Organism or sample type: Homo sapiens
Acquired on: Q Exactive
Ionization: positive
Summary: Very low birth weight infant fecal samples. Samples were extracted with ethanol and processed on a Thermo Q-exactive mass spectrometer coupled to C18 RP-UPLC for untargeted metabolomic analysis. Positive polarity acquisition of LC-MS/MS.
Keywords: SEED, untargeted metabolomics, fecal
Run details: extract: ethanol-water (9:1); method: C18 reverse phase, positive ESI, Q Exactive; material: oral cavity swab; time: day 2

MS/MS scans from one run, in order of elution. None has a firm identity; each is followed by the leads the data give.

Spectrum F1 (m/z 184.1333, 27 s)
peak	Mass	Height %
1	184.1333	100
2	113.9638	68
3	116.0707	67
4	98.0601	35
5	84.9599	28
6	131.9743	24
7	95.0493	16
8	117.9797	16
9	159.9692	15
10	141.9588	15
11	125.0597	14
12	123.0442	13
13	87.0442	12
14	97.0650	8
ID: Main product ions: 125.0597 C7H9O2+, 116.0707 C5H10NO2+, 98.0601 C5H8NO+, 95.0493 C6H7O+. Ion C10H18NO2+, likely [M+H]+ of C10H17NO2; structure open.

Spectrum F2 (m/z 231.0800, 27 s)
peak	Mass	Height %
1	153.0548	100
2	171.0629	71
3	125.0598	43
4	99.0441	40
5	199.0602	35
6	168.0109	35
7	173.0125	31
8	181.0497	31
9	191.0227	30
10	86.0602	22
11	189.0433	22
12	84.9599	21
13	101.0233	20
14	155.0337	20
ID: Fragments with one fitting formula: 101.0233 C4H5O3+, 86.0602 C4H8NO+.

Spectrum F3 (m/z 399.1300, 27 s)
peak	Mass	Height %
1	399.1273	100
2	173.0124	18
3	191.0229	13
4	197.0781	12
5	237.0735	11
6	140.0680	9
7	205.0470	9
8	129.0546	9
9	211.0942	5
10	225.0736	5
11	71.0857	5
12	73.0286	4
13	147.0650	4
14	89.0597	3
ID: Fragments with one fitting formula: 89.0597 C4H9O2+, 73.0286 C3H5O2+, 71.0857 C5H11+. Often a marker: 89.0597 (polyethylene glycol unit); isomers are possible.
